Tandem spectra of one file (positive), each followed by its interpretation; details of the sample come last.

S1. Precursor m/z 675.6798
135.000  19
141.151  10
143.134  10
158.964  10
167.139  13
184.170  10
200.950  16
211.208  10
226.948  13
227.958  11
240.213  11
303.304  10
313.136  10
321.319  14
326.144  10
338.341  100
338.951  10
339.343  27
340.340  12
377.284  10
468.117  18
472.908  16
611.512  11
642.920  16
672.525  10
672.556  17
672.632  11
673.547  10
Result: Ion formula C44H87N2O2+; adduct and structure open. A better scan would help confirm this. Much of the strong signal is not assigned to this ion. Retention 13.3 min.

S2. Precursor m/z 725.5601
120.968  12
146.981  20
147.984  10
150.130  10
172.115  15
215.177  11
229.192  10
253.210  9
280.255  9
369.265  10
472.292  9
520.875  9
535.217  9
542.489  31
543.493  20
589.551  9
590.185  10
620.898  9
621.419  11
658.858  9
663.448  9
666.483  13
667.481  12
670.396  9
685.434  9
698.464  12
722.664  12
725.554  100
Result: Ion formula probably C41H78N2O6P+. A better scan would help confirm this. Retention 13.0 min.

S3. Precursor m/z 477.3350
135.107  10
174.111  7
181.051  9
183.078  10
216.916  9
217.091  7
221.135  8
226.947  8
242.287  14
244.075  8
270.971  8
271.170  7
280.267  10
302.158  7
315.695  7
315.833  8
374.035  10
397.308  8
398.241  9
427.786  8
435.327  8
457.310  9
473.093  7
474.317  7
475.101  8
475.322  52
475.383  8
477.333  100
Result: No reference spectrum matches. Formula candidates: C25H50O6P+ (43% of fragment height). Retention 13.0 min.

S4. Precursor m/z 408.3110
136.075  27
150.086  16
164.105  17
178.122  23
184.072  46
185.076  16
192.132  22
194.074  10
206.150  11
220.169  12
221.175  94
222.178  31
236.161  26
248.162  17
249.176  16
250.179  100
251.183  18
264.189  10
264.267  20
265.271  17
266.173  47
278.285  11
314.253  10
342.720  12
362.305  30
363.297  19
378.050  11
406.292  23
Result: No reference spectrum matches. No confident formula. Precursor loses CH2O2 to 362.305. Retention 12.3 min.

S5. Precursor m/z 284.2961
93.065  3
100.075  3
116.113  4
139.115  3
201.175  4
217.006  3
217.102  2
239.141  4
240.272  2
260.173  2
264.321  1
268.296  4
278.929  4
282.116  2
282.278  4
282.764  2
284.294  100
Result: Ion formula probably C18H38NO+. Retention 12.5 min.

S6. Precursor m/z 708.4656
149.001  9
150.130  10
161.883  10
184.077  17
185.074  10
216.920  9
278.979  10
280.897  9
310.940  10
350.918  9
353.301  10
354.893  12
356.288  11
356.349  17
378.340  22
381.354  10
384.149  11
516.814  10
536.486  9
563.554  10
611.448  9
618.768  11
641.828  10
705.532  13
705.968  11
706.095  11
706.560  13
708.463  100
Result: Ion formula probably C39H67NO8P+. A better scan would help confirm this. Retention 12.9 min.

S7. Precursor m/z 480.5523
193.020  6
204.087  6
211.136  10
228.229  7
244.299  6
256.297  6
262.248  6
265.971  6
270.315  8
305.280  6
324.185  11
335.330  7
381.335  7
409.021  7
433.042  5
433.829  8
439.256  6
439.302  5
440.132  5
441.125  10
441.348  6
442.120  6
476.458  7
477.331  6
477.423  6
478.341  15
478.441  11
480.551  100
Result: Ion formula probably C33H70N+. Retention 12.7 min.

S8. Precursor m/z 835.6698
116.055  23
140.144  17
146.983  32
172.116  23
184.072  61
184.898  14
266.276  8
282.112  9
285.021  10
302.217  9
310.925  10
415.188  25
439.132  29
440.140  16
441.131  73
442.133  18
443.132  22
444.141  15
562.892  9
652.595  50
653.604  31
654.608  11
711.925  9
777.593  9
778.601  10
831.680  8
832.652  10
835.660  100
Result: Ion formula C47H93N2NaO6P+; adduct and structure open. Another ion of the same compound would help confirm this. Retention 12.6 min.

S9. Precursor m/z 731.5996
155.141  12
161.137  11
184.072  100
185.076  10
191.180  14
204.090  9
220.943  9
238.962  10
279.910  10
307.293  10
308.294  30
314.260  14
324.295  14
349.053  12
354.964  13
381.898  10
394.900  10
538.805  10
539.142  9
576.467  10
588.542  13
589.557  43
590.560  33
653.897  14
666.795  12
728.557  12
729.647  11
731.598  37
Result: Ion formula probably C41H84N2O6P+. A better scan would help confirm this. Confidence 0.78. Retention 12.2 min.
Peak formulas, by exact mass: m/z 155.141 C10H19O+; m/z 184.072 C5H15NO4P+; m/z 191.180 C14H23+; m/z 308.294 C20H38NO+; m/z 576.467 C32H67NO5P+; m/z 590.560 C35H77NO3P+; m/z 731.598 C41H84N2O6P+ precursor

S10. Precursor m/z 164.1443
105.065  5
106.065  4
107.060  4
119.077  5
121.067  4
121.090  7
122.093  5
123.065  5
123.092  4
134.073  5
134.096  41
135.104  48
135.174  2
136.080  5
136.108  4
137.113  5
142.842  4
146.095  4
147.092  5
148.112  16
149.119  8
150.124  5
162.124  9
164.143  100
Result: Ion C11H18N+, likely [M+H]+ of C11H17N; structure open. A better scan would help confirm this. Confidence 0.91. Retention 13.1 min.
Peak formulas, by exact mass: m/z 106.065 C7H8N+; m/z 134.096 C9H12N+; m/z 148.112 C10H14N+; m/z 164.143 C11H18N+ precursor

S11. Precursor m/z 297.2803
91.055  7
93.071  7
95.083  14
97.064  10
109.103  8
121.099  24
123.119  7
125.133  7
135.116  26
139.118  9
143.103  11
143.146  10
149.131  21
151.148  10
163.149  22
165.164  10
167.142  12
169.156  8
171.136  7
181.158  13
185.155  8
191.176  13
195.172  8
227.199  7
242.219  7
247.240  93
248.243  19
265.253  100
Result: Ion C19H37O2+, likely [M+H]+ of C19H36O2; structure open. Confidence 0.92. Retention 11.9 min.
Peak formulas, by exact mass: m/z 91.055 C7H7+; m/z 93.071 C7H9+; m/z 97.064 C6H9O+; m/z 109.103 C8H13+; m/z 121.099 C9H13+; m/z 125.133 C9H17+; m/z 135.116 C10H15+; m/z 149.131 C11H17+; m/z 151.148 C11H19+; m/z 163.149 C12H19+; m/z 165.164 C12H21+; m/z 167.142 C11H19O+; m/z 171.136 C10H19O2+; m/z 181.158 C12H21O+; m/z 185.155 C11H21O2+; m/z 195.172 C13H23O+; m/z 227.199 C14H27O2+; m/z 247.240 C18H31+; m/z 265.253 C18H33O+

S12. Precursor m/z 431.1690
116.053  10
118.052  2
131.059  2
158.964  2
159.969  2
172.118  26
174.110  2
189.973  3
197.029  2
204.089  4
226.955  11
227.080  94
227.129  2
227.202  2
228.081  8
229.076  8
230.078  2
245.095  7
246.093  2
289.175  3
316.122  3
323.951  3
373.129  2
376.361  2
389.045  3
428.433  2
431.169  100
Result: Ion formula probably C22H24N4NaO4+. Confidence 0.62. Retention 12.9 min.
Peak formulas, by exact mass: m/z 229.076 C16H9N2+; m/z 431.169 C22H24N4NaO4+ precursor

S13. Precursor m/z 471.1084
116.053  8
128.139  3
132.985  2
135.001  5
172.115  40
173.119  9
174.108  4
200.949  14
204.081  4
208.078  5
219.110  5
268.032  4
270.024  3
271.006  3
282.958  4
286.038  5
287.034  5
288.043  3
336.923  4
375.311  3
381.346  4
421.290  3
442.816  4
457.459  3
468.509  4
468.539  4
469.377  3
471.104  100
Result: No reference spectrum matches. Formula candidates: C19H23N2O10S+ (67% of fragment height). Retention 12.9 min.

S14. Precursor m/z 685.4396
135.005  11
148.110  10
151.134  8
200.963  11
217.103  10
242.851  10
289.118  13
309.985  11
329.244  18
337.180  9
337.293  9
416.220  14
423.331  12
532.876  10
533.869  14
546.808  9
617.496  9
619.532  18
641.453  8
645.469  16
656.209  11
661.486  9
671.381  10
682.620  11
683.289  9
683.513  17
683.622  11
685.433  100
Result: Ion formula probably C42H63NaO4P+. Another ion of the same compound would help confirm this. Retention 13.1 min.

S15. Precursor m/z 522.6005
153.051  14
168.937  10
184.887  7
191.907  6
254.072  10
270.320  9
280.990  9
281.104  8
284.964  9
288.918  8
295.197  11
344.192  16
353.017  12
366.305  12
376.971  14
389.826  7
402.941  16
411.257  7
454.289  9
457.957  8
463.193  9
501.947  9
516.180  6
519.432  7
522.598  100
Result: Ion formula probably C36H76N+. A better scan would help confirm this. Retention 11.6 min.

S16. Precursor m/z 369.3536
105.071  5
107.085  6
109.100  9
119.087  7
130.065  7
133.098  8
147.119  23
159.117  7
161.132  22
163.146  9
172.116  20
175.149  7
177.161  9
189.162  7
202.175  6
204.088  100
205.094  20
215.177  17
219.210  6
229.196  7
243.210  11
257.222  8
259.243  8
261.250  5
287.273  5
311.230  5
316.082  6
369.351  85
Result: Ion formula probably C27H45+. Much of the strong signal is not assigned to this ion. Retention 12.0 min.

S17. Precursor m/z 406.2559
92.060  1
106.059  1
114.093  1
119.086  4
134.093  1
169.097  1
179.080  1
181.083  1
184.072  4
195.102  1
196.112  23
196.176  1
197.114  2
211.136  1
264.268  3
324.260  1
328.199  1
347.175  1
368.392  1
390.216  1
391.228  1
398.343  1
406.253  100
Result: Likely diAMS, CC(C)(c1ccccc1)c1ccc(Nc2ccc(C(C)(C)c3ccccc3)cc2)cc1 (C30H31N, [M+H]+). A better scan would help confirm this. Confidence 0.77. Retention 12.7 min.
Peak formulas, by exact mass: m/z 119.086 C9H11+ (*C(C)(C)c1ccccc1); m/z 196.112 C14H14N+; m/z 406.253 C30H32N+ precursor
Possible structures for C30H31N [M+H]+ (probability): diAMS, CC(C)(c1ccccc1)c1ccc(Nc2ccc(C(C)(C)c3ccccc3)cc2)cc1 (0.77); something else (0.23)

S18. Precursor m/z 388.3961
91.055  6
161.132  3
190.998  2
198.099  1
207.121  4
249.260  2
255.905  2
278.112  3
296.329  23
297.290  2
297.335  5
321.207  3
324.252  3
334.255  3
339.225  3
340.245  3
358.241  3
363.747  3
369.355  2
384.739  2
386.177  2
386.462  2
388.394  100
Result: N-Benzyldimethylstearyl ammonium, CCCCCCCCCCCCCCCCCC[N+](C)(C)Cc1ccccc1 or a close isomer (C27H50N, [M]+). Retention 11.9 min.

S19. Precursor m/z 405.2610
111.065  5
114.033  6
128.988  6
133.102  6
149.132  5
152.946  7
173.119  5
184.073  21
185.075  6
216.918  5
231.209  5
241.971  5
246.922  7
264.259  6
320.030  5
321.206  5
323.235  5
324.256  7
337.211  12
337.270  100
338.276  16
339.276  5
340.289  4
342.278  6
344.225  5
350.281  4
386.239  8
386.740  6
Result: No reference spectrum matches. Formula candidates: C19H37N2O7+ (61% of fragment height). Retention 11.9 min.

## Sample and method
Species: Fusobacterium nucleatum
Instrument: maXis
Material: biofilm extract
Data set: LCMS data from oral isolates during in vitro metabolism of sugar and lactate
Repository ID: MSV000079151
